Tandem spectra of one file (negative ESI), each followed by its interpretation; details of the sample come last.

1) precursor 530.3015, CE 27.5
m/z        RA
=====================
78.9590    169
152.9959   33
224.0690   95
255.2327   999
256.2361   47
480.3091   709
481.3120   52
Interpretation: Ion formula C24H50ClNO7P-; adduct and structure open.

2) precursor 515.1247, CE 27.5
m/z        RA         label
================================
59.0138    431        C2H3O2-
71.0137    375        C3H3O2-
89.0244    387        C3H5O3-
101.0244   141        C4H5O3-
113.0245   120        C5H5O3-
119.0348   135        C4H7O4-
142.9984   141        C5H3O5-
173.0090   88         C6H5O6-
179.0561   206        C6H11O6-
341.1087   999
Interpretation: Ion C18H27O17-, likely [M-H]- of C18H28O17; structure open. Estimated probability 0.94.

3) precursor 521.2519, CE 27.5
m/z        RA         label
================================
57.0344    44         C3H5O-
61.9883    64
78.9590    247        O3P-
113.0973   225        C7H13O-
152.9958   418        C3H6O5P-
167.1072   38
195.1388   46         C12H19O2-
293.2122   999        C18H29O3-
294.2159   65
521.2515   951        precursor
Interpretation: Tentatively the lipid LPG 18:3;O (C24H43O10P, [M-H]-). Estimated probability 0.88.

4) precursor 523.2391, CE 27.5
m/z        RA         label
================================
71.0137    229        C3H3O2-
115.0037   133        C4H3O4-
133.0142   196        C4H5O5-
209.1181   999        C12H17O3-
227.1285   160
253.0926   131
301.1440   124
345.1702   122
361.1870   153        C17H29O8-
523.2390   437        precursor
Interpretation: Ion formula probably C23H39O13-. Estimated probability 0.57.

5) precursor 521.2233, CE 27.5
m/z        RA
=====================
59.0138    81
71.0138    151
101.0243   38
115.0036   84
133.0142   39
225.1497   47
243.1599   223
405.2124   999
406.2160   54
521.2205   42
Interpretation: Fragments with one fitting formula: 115.0036 C4H3O4-, 71.0138 C3H3O2-, 59.0138 C2H3O2-. Tentative formulas, best first: C28H33N4O4S- (score 0.12, explains 96%). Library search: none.

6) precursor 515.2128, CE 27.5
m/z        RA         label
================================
59.0138    468        C2H3O2-
71.0138    296        C3H3O2-
89.0244    148        C3H5O3-
101.0243   148        C4H5O3-
113.0244   82         C5H5O3-
115.0036   113        C4H3O4-
219.1389   54         C14H19O2-
237.1495   94         C14H21O3-
399.2018   999
400.2052   78
Interpretation: Ion C24H35O12-, likely [M-H]- of C24H36O12; structure open. Estimated probability 0.97.

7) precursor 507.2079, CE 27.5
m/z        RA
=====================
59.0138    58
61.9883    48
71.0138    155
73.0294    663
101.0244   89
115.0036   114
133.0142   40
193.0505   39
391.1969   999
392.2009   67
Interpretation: Ion formula probably C22H35O13-.

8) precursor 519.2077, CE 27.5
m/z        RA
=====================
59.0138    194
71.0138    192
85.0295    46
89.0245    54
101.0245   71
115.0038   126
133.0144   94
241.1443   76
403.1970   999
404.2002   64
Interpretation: Ion formula probably C23H35O13-.

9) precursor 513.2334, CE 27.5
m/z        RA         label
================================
59.0138    737        C2H3O2-
71.0138    443        C3H3O2-
73.0294    446        C3H5O2-
83.0138    156        C4H3O2-
89.0244    88         C3H5O3-
101.0244   410        C4H5O3-
113.0245   100        C5H5O3-
247.1700   320
427.2330   91
469.2438   999
Interpretation: Ion C25H37O11-, likely [M-H]- of C25H38O11; structure open. Estimated probability 0.93.

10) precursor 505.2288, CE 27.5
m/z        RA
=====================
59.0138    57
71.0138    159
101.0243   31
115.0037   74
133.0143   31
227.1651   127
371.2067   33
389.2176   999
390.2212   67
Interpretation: Ion C23H37O12-, likely [M-H]- of C23H38O12; structure open.

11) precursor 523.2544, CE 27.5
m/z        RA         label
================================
59.0137    999        C2H3O2-
61.9882    208
71.0139    419        C3H3O2-
96.9597    241
115.0035   170        C4H3O4-
133.0294   224        C8H5O2-
135.0450   433        C8H7O2-
161.0243   777        C9H5O3-
179.0345   218
431.2417   372
Interpretation: Ion formula probably C27H39O10-. Estimated probability 0.61.

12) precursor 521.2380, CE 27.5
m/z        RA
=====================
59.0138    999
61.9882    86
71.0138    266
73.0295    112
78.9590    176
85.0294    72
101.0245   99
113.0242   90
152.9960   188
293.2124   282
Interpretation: Fragments with one fitting formula: 113.0242 C5H5O3-, 101.0245 C4H5O3-, 85.0294 C4H5O2-, 73.0295 C3H5O2-, 71.0138 C3H3O2-, 59.0138 C2H3O2-. No formula scored well. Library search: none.

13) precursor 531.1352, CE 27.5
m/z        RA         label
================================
111.0087   184        C5H3O3-
115.0037   319        C4H3O4-
139.0037   213
156.0064   195        C6H4O5-•
157.0141   229        C6H5O5-
174.0169   229        C6H6O6-•
175.0248   264        C6H7O6-
193.0503   323        C10H9O4-
207.0661   171        C11H11O4-
307.0820   999
Interpretation: Ion formula C22H27O15-; adduct and structure open. Estimated probability 0.94.

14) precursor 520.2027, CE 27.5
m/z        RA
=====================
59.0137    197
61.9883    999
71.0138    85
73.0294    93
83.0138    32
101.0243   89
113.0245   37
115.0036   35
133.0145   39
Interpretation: Tentative formulas, best first: C22H34NO13- (score 0.64, explains 92%). Under C22H34NO13-: peaks explained: 101.0243 C4H5O3-, 73.0294 C3H5O2-, 71.0138 C3H3O2-, 59.0137 C2H3O2-. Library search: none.

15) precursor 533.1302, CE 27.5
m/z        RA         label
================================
59.0138    54         C2H3O2-
71.0138    124        C3H3O2-
87.0087    167        C3H3O3-
91.0553    101        C7H7-
115.0037   352        C4H3O4-
133.0144   34
163.0400   316        C9H7O3-
175.0247   999        C6H7O6-
191.0562   32
Interpretation: Ion formula probably C25H25O13-. Estimated probability 0.78.

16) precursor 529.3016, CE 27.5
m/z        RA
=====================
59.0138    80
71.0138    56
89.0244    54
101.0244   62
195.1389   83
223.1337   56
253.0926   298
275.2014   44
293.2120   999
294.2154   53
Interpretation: Ion formula C27H45O10-; adduct and structure open.

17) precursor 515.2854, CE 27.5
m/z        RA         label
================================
59.0138    423        C2H3O2-
61.9883    31
71.0138    246        C3H3O2-
72.9930    23         C2HO3-
85.0294    58         C4H5O2-
89.0244    177        C3H5O3-
101.0244   137        C4H5O3-
113.0244   80         C5H5O3-
119.0349   58         C4H7O4-
515.2859   999        precursor
Interpretation: Ion C26H43O10-, likely [M-H]- of C26H44O10; structure open. Estimated probability 0.73.

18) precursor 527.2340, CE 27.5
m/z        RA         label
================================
59.0137    194        C2H3O2-
71.0137    73         C3H3O2-
83.0502    187        C5H7O-
96.9600    101
101.0245   48         C4H5O3-
133.0143   50         C4H5O5-
135.0817   61         C9H11O-
181.0869   999        C10H13O3-
199.0974   156        C10H15O4-
253.0926   247
Interpretation: Ion formula probably C22H39O14-. Estimated probability 0.57.

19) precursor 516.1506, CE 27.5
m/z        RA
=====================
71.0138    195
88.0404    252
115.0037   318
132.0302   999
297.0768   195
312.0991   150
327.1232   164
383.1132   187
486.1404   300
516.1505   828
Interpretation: Losses from the precursor: CH2O to 486.1404. Fragments with one fitting formula: 115.0037 C4H3O4-, 88.0404 C3H6NO2-, 71.0138 C3H3O2-. Tentative formulas, best first: C25H31BrN3O4- (score 0.32, explains 100%); C17H30N3O13S- (score 0.21, explains 95%). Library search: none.

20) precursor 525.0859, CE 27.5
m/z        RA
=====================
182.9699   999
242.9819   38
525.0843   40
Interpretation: Likely inorganic or metal-containing ion. Estimated probability 0.65.

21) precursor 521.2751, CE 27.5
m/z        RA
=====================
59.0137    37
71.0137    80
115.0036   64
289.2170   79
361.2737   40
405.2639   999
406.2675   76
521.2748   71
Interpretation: Ion C28H41O9-, likely [M-H]- of C28H42O9; structure open.

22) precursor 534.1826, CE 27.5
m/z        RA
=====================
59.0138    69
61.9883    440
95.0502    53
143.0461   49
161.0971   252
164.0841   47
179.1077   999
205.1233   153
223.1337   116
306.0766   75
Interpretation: Fragments with one fitting formula: 95.0502 C6H7O-, 59.0138 C2H3O2-. No formula scored well. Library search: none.

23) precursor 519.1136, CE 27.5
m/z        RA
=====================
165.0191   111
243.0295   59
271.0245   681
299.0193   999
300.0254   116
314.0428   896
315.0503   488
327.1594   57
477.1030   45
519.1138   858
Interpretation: Ion formula C24H23O13-; adduct and structure open.

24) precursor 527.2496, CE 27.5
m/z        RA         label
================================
59.0138    449        C2H3O2-
71.0138    913        C3H3O2-
73.0293    235        C3H5O2-
85.0294    355        C4H5O2-
93.0345    169        C6H5O-
95.0502    999        C6H7O-
101.0243   347        C4H5O3-
113.0244   334        C5H5O3-
365.1968   190        C20H29O6-
527.2483   459        precursor
Interpretation: Ion formula probably C26H39O11-. Estimated probability 0.63.

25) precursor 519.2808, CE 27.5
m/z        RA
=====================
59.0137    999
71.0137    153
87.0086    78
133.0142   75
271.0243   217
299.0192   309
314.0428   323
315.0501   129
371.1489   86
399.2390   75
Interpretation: Fragments with one fitting formula: 87.0086 C3H3O3-, 71.0137 C3H3O2-, 59.0137 C2H3O2-. No formula scored well. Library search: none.

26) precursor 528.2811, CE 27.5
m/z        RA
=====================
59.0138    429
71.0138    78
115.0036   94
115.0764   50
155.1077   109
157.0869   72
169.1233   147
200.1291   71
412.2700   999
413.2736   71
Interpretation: Ion formula probably C26H42NO10-.

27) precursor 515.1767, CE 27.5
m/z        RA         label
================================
59.0137    43         C2H3O2-
71.0138    45         C3H3O2-
96.9601    37
99.0815    125        C6H11O-
127.0764   169        C7H11O2-
129.0558   428        C6H9O3-
133.0141   45         C4H5O5-
179.0346   37
189.0766   999        C8H13O5-
191.0556   53
Interpretation: Ion formula probably C23H31O13-. Estimated probability 0.83.

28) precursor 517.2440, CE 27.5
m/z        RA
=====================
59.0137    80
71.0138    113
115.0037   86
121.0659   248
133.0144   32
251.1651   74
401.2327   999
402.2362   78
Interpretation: Ion C28H37O9-, likely [M-H]- of C28H38O9; structure open.

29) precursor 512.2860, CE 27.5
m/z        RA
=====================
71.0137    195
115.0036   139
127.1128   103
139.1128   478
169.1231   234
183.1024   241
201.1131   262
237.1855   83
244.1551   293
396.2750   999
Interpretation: Fragments with one fitting formula: 139.1128 C9H15O-, 127.1128 C8H15O-, 115.0036 C4H3O4-, 71.0137 C3H3O2-. No formula scored well. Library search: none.

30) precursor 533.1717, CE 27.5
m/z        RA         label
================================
85.0294    88         C4H5O2-
87.0087    52         C3H3O3-
117.0194   40         C4H5O4-
191.0198   34
191.0559   999        C7H11O6-
Interpretation: Ion formula probably C19H33O17-. Estimated probability 0.82.

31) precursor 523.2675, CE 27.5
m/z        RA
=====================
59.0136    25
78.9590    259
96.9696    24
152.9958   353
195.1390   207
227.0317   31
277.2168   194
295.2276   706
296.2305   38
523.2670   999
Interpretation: Ion formula C24H44O10P-; adduct and structure open.

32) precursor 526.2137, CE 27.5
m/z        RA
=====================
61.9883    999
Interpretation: Tentative formulas, best first: C21H36NO14- (score 0.87, explains 90%). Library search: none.

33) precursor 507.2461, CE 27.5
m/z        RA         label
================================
59.0138    471        C2H3O2-
71.0138    500        C3H3O2-
73.0295    89         C3H5O2-
85.0295    131        C4H5O2-
89.0244    230        C3H5O3-
101.0244   264        C4H5O3-
113.0246   103        C5H5O3-
131.0349   127        C5H7O4-
315.1812   128        C16H27O6-
447.2230   999
Interpretation: Ion C23H39O12-, likely [M+CH3COO]- of C21H36O10; structure open. Estimated probability 0.95.

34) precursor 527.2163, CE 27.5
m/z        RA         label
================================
59.0138    351        C2H3O2-
61.9883    45
71.0138    116        C3H3O2-
89.0245    71         C3H5O3-
96.9601    410        HO4S-
101.0245   74         C4H5O3-
447.2594   88
465.2168   53         C21H37O9S- (loss of CH2O3)
467.1952   47
527.2162   999        precursor
Interpretation: Ion formula probably C22H39O12S-. Estimated probability 0.74.

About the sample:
Species named by the depositors: Solanum nigrum
Acquired on: Q Exactive
Title: Reference metabolome of Solanum nigrum, several tissues, redundant spectra removed
